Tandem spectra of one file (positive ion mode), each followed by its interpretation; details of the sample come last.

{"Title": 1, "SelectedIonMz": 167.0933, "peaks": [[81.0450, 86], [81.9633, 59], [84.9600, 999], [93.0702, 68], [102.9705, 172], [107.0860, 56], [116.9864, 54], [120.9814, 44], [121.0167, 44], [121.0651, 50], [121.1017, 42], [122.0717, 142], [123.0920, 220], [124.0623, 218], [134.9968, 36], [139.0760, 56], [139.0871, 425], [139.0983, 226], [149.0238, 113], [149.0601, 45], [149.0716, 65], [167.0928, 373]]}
Ion formula probably C7H11N4O+. Eluted at 6.7 min.

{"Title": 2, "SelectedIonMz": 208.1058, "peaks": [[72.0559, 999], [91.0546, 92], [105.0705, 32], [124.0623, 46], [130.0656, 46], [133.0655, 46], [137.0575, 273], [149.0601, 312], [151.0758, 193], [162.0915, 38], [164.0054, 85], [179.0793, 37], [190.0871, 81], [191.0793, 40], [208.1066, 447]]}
By mass alone: 72.0559 C2H6N3+. Eluted at 6.7 min.

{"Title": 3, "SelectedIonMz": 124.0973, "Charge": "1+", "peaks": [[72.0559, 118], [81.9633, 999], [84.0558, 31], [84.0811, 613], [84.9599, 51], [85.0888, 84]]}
Unknown. Eluted at 6.7 min.

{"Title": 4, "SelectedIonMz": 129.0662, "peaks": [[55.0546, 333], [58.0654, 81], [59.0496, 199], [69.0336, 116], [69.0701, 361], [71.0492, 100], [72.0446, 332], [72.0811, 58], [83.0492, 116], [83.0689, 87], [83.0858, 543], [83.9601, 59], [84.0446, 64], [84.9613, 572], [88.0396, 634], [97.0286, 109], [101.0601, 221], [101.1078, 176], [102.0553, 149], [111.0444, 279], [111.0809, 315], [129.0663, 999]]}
Ion formula C5H9N2O2+; adduct and structure open. Eluted at 6.7 min.

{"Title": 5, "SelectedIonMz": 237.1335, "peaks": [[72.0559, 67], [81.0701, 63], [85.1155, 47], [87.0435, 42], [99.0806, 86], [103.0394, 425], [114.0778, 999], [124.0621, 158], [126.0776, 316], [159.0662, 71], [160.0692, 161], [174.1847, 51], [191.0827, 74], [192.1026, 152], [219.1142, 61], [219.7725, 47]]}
By mass alone: 103.0394 C4H7O3+, 99.0806 C6H11O+, 72.0559 C2H6N3+. Eluted at 6.7 min.

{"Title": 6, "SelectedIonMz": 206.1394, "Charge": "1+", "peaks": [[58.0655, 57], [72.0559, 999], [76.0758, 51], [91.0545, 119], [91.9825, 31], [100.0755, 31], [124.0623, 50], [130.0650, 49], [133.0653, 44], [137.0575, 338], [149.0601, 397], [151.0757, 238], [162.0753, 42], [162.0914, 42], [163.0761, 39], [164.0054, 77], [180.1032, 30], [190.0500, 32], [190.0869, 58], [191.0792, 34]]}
By mass alone: 76.0758 C3H10NO+, 72.0559 C2H6N3+, 58.0655 C3H8N+. Eluted at 6.7 min.

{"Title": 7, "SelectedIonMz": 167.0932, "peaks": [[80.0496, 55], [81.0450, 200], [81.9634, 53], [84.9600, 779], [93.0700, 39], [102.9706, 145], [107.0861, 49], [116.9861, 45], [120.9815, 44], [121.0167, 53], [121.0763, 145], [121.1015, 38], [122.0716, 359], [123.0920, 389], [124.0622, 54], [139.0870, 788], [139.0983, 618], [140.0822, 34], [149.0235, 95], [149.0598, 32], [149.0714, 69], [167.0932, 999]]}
Ion formula probably C7H11N4O+. Eluted at 6.8 min.

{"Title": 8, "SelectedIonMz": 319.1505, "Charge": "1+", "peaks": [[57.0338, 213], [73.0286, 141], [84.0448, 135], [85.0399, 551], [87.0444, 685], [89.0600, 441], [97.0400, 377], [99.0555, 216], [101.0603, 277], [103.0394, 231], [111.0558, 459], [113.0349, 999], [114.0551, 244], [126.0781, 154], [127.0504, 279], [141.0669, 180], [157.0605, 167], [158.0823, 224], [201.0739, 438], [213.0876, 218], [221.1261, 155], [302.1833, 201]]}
Ion C13H23N2O7+, likely [M+H]+ of C13H22N2O7; structure open. Eluted at 6.8 min.
Annotated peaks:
  213.0876: C9H13N2O4+ loss of C4H10O3
  158.0823: C7H12NO3+ loss of C6H11NO4
  157.0605: C6H9N2O3+ loss of C7H14O4
  141.0669: C6H9N2O2+ loss of C7H14O5
  127.0504: C5H7N2O2+ loss of C8H16O5
  114.0551: C5H8NO2+
  113.0349: C4H5N2O2+
  111.0558: C5H7N2O+
  103.0394: C4H7O3+
  101.0603: C5H9O2+
  99.0555: C4H7N2O+
  97.0400: C4H5N2O+
  89.0600: C4H9O2+
  87.0444: C4H7O2+
  85.0399: C3H5N2O+
  84.0448: C4H6NO+
  73.0286: C3H5O2+
  57.0338: C3H5O+

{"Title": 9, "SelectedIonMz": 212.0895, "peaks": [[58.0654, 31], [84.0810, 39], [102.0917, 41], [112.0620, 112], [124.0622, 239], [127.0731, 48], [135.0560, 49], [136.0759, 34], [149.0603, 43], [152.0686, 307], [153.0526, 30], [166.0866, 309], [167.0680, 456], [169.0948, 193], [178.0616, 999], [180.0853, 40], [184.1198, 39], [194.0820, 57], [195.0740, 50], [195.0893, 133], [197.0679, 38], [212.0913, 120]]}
Neutral losses: CH3NO to 167.0680, C2H4O2 to 152.0686. Eluted at 6.8 min.

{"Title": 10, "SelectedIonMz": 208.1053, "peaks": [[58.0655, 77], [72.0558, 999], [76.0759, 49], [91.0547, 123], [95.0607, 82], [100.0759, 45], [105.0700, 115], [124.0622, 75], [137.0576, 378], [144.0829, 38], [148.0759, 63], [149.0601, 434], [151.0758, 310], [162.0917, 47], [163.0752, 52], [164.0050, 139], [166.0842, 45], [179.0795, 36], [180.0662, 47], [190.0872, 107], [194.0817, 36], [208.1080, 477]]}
By mass alone: 95.0607 C5H7N2+, 72.0558 C2H6N3+, 58.0655 C3H8N+. Eluted at 6.8 min.

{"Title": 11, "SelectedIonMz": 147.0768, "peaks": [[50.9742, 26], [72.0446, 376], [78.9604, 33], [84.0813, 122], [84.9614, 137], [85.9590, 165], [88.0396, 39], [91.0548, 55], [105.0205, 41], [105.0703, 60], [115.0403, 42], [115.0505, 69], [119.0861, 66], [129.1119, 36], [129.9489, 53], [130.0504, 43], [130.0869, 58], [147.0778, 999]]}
Ion C5H11N2O3+, likely [M+H]+ of C5H10N2O3; structure open. Eluted at 6.8 min.

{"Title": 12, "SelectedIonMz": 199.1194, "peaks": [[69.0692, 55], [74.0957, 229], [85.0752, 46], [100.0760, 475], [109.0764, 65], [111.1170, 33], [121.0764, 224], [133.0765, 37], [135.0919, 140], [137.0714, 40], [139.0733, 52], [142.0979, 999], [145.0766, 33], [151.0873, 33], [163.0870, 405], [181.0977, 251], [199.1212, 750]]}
By mass alone: 142.0979 C6H12N3O+, 135.0919 C8H11N2+, 121.0764 C7H9N2+, 109.0764 C6H9N2+, 100.0760 C5H10NO+. Eluted at 6.8 min.

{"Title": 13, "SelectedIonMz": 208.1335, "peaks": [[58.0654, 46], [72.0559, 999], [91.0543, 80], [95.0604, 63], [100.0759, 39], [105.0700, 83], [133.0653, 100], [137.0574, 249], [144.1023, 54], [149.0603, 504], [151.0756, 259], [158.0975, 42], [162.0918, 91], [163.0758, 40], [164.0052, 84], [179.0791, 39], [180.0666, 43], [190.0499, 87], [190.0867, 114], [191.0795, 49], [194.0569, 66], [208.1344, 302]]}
Ion formula C12H18NO2+; adduct and structure open. A better scan would help confirm this. Eluted at 6.8 min.

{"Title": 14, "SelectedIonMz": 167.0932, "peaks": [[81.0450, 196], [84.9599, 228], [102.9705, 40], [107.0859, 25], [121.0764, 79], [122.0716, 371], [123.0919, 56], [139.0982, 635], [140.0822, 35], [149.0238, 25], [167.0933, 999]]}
Tentatively 4-amino-5-formamidomethyl-2-methylpyrimidine, Cc1ncc(CNC=O)c(N)n1 (C7H10N4O, [M+H]+). Eluted at 6.8 min.
Structure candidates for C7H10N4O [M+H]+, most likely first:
  4-amino-5-formamidomethyl-2-methylpyrimidine, Cc1ncc(CNC=O)c(N)n1 (63%)
  other (37%)
Annotated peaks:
  167.0933: precursor
  140.0822: C6H10N3O+ loss of HCN
  139.0982: C6H11N4+ loss of CO
  122.0716: C6H8N3+ loss of CH3NO
  81.0450: C4H5N2+ loss of C3H6N2O

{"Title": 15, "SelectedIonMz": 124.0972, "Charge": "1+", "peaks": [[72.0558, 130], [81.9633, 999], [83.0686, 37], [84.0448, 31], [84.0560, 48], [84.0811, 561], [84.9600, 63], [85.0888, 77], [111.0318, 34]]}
Unknown. Eluted at 6.8 min.

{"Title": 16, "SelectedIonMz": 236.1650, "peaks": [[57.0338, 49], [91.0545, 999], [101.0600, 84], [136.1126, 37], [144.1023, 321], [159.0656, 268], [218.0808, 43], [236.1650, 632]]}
Ion C14H22NO2+, likely [M]+ of C14H22NO2; structure open. Eluted at 6.8 min.
Structure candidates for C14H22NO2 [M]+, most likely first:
  C[N+](C)(CCCCC(=O)O)Cc1ccccc1 (in silico) (17%)
  other (83%)
Annotated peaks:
  236.1650: precursor
  144.1023: C7H14NO2+ loss of C7H8
  101.0600: C5H9O2+ loss of C9H13N
  91.0545: C7H7+ loss of C7H15NO2
  57.0338: C3H5O+ loss of C11H17NO

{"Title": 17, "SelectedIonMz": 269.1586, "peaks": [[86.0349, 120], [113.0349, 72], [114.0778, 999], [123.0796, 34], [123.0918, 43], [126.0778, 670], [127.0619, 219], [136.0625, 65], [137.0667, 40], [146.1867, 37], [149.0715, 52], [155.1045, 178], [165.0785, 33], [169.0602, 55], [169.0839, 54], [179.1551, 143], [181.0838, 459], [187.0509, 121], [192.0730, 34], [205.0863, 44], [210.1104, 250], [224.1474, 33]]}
Unassigned. Eluted at 6.9 min.

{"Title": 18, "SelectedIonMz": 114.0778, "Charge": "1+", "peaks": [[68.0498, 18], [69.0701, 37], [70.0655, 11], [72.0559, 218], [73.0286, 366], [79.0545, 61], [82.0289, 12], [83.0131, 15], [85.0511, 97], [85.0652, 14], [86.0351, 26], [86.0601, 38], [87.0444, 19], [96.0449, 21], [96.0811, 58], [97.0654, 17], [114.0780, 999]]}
Ion C3H8N5+, likely [M+H]+ of C3H7N5; structure open. Eluted at 6.9 min.

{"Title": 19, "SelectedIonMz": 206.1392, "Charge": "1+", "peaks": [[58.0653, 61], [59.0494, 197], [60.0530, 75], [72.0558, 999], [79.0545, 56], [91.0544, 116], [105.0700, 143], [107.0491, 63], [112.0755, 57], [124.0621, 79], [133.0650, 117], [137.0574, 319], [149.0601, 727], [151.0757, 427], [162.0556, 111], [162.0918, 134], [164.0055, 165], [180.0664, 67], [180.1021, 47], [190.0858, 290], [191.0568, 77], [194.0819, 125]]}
Ion formula probably C9H20NO4+. The call may need more than this one scan. Some main peaks are unassigned, so the spectrum may be mixed. Eluted at 6.9 min.

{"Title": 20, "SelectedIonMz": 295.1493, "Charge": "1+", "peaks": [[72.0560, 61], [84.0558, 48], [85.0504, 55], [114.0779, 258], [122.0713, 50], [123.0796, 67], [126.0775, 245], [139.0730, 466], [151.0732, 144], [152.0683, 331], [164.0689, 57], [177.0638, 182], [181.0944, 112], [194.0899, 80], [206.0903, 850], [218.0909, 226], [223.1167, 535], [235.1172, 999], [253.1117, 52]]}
By mass alone: 122.0713 C6H8N3+, 72.0560 C2H6N3+. Eluted at 6.9 min.

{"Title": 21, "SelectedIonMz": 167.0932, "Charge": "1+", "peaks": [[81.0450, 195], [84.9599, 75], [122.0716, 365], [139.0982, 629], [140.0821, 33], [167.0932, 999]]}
Tentatively 4-amino-5-formamidomethyl-2-methylpyrimidine, Cc1ncc(CNC=O)c(N)n1 (C7H10N4O, [M+H]+). Eluted at 6.9 min.
Structure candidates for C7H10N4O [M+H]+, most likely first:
  4-amino-5-formamidomethyl-2-methylpyrimidine, Cc1ncc(CNC=O)c(N)n1 (65%)
  other (35%)
Annotated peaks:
  167.0932: precursor
  140.0821: C6H10N3O+ loss of HCN
  139.0982: C6H11N4+ loss of CO
  122.0716: C6H8N3+ loss of CH3NO
  81.0450: C4H5N2+ loss of C3H6N2O

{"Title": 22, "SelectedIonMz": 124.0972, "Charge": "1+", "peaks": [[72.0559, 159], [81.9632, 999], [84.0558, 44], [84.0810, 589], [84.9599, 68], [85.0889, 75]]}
Unassigned. Eluted at 6.9 min.

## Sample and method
MS platform: Q Exactive
Preparation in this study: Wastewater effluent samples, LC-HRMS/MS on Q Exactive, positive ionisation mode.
Sample: material: wastewater effluent; method: positive mode LC-MS/MS Q Exactive
Title: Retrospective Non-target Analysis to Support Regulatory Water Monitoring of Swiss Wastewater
